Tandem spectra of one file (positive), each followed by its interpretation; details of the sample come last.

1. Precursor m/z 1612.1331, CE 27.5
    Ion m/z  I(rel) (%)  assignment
  1284.8368           4
  1150.9398           4
   827.2971           4
   389.9773           4
   244.6971           3
   193.1318           2
   185.0770           4
   184.0740         100 C5H15NO4P+
   149.3271           2
   146.9821           5
   125.0003           3
ID: Likely the lipid PC 38:6 (C46H80NO8P, [2M+H]+). This ion alone may not settle the call. Confidence 0.86. tR 466 s.

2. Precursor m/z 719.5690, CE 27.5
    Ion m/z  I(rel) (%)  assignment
   711.4376           3
   610.0677           3
   595.4699           5 C32H68O7P+ loss of C7H12N2
   309.2810           5 C20H37O2+
   184.0739         100 C5H15NO4P+
   146.9825          15
   105.0286           2
    91.9526          10
    89.0600           4
    86.0968           5   C5H12N+
    75.9449           2
ID: Tentative composition C39H80N2O7P+. Confidence 0.72. The spectrum may be mixed. tR 457 s.

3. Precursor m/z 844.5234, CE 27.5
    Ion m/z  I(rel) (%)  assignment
   358.3519          10
   274.8626          12
   162.9563         100 C2H5KO4P+
    91.9520          38
    86.0967          58   C5H12N+
ID: A weak lead: PC 38:6, C46H80NO8P, [M+K]+. This ion alone may not settle the call. Confidence 0.52. tR 466 s.

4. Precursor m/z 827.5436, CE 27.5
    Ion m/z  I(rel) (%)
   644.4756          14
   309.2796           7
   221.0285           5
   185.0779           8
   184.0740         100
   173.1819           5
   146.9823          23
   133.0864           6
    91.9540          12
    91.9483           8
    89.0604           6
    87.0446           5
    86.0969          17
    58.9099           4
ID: Tentative composition C46H78NNaO8P+. Likely class: Glycerophospholipids. The selected precursor is its M+1 isotope peak. Confidence 0.82. tR 463 s.

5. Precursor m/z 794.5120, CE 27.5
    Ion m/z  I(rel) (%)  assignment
   735.4417           4
   676.7908           4
   537.9031           4
   386.3156           4
   186.0786           6
   185.0777          12
   184.0740         100
   162.9562          48 C2H5KO4P+
   146.9817           5
    91.9508          15
    86.0966          22   C5H12N+
    81.0699           4
ID: Tentatively PE-NMe(16:0/20:3(8Z,11Z,14Z)), CCCCCC=CCC=CCC=CCCCCCCC(=O)OC(COC(=O)CCCCCCCCCCCCCCC)COP(=O)(O)OCCNC or a related isomer (C42H78NO8P, [M+K]+). Likely class: Glycerophospholipids. This ion alone may not settle the call. Confidence 0.51. tR 464 s.

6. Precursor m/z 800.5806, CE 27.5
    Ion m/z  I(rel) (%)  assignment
   662.7868           2
   184.0739         100 C5H15NO4P+
   104.1075           5  C5H14NO+
    91.9534           4
    86.0967           7   C5H12N+
ID: Likely the lipid PC 36:3;O (C44H82NO9P, [M+H]+). Confidence 0.73. tR 463 s.

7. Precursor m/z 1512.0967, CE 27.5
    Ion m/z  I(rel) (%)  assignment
   756.5522           3
   184.0739         100 C5H15NO4P+
   146.9824           2
ID: Tentatively PE-NMe(16:0/20:3(8Z,11Z,14Z)), CCCCCC=CCC=CCC=CCCCCCCC(=O)OC(COC(=O)CCCCCCCCCCCCCCC)COP(=O)(O)OCCNC or a related isomer (C42H78NO8P, [2M+H]+). Likely class: Glycerophospholipids. This ion alone may not settle the call. Confidence 0.52. tR 459 s.

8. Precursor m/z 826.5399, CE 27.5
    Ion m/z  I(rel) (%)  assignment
   767.4703           5 C43H69NaO8P+ loss of C3H9N
   643.4641          23
   621.4982           4
   560.3313           3
   511.5295           3
   481.8290           3
   309.2784           4
   306.9465           4
   265.1943           3
   220.7964           3
   184.0741         100
   148.1549           3
   146.9825          22 C2H5NaO4P+
   133.0865           4
    91.9500          11
    89.0602           3
    87.0443           3
    86.0969          13   C5H12N+
ID: Tentative composition C46H78NNaO8P+. Likely class: Glycerophospholipids. Confidence 0.87. tR 463 s.

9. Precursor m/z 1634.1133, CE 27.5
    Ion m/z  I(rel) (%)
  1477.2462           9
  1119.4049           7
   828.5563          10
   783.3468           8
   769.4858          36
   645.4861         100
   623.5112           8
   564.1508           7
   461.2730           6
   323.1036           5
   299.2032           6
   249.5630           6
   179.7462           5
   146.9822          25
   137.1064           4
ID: Tentative composition C92H160N2NaO16P2+. This ion alone may not settle the call. Some main peaks are unassigned, so the spectrum may be mixed. tR 466 s.

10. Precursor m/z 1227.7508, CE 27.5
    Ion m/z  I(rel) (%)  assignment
  1125.7186           6
   569.4562           6
   520.5115          31
   366.1369          10 C21H20NO5+
   282.2803          11 C18H36NO+
   264.2691         100  C18H34N+
   252.2697           7  C17H34N+
   225.0274           6
   204.0873          46 C8H14NO5+
   186.0766          38 C8H12NO4+
   182.1166           6
   146.9824          12
   144.0661          12 C6H10NO3+
   138.0552          13  C7H8NO2+
   126.0556          27  C6H8NO2+
    91.9541          25
    91.9477          13
    86.0969           8   C5H12N+
ID: Tentatively CCCCCCCCCCCCCC=CC(O)C(COC1OC(CO)C(OC2OC(COC3OC(CO)C(O)C(O)C3NC(C)=O)C(O)C(OC3OC(CO)C(O)C(O)C3O)C2O)C(O)C1O)NC(=O)CCCCCCCCCCCCCCC or a related isomer (C60H110N2O23, [M+H]+). Likely class: Sphingolipids. Confidence 0.52. tR 460 s.
Candidates for C60H110N2O23 [M+H]+, with the chance of each: Gb4Cer d18:1/16:0, CCCCCCCCCCCCCC=CC(O)C(COC1OC(CO)C(OC2OC(CO)C(OC3OC(CO)C(O)C(OC4OC(CO)C(O)C(O)C4NC(C)=O)C3O)C(O)C2O)C(O)C1O)NC(=O)CCCCCCCCCCCCCCC 22%; iGb4Cer d18:1/16:0, CCCCCCCCCCCCCC=CC(O)C(COC1OC(CO)C(OC2OC(CO)C(O)C(OC3OC(CO)C(O)C(OC4OC(CO)C(O)C(O)C4NC(C)=O)C3O)C2O)C(O)C1O)NC(=O)CCCCCCCCCCCCCCC 4%; CCCCCCCCCCCCCC=CC(O)C(COC1OC(CO)C(OC2OC(CO)C(OC3OC(CO)C(O)C(O)C3NC(C)=O)C(OC3OC(CO)C(O)C(O)C3O)C2O)C(O)C1O)NC(=O)CCCCCCCCCCCCCCC 4%; CCCCCCCCCCCCCC=CC(O)C(COC1OC(CO)C(OC2OC(COC3OC(CO)C(O)C(O)C3NC(C)=O)C(O)C(OC3OC(CO)C(O)C(O)C3O)C2O)C(O)C1O)NC(=O)CCCCCCCCCCCCCCC 4%; other 66%

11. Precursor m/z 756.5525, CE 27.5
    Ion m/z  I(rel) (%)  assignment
   184.0740         100 C5H15NO4P+
    86.0966           3
ID: C42H79NO8P+; most likely C42H78NO8P as [M+H]+. No structure assigned. Likely class: Glycerophospholipids. Confidence 0.93. tR 459 s.

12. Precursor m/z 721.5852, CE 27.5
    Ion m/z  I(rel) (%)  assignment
   184.0740         100 C5H15NO4P+
    86.0965           4   C5H12N+
ID: Likely the lipid SM 34:0;O3 (C39H81N2O7P, [M+H]+). A better scan would help confirm this. Confidence 0.78. tR 463 s.

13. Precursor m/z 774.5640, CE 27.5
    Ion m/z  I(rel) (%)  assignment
   184.0740         100 C5H15NO4P+
    91.9505           9
    86.0970           3
ID: Likely the lipid PC 34:2;O (C42H80NO9P, [M+H]+). Confidence 0.84. tR 466 s.

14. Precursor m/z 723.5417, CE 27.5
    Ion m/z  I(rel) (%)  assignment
   664.4675           6 C36H68NNaO6P+ loss of C3H9N
   623.1681           3
   540.4795          27
   432.7220           2
   319.8821           3
   285.1483           3
   186.0784           9
   185.0773          26
   184.0739         100
   169.1914           3
   146.9825           8 C2H5NaO4P+
    91.9542           6
    91.9483           5
    89.0609           2
    86.0970          12   C5H12N+
ID: Tentative composition C39H77N2NaO6P+. Confidence 0.75. tR 457 s.

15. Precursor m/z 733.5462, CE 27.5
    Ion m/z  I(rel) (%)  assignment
   187.0813           5
   186.0785          32
   185.0776          40
   184.0740         100 C5H15NO4P+
    91.9534           7
    87.1002           2
    86.0967           4
ID: Tentative composition C39H78N2O8P+. This ion alone may not settle the call. Confidence 0.73. tR 463 s.

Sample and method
Sample origin: Mus musculus
Acquired on: Thermo Q Exactive Orbitrap
Study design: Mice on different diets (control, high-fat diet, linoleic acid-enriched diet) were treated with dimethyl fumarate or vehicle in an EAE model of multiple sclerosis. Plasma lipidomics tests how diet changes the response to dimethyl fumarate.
This injection: medium: linoleic acid-enriched diet; treatment: vehicle; material: blood plasma; diet: LA
Data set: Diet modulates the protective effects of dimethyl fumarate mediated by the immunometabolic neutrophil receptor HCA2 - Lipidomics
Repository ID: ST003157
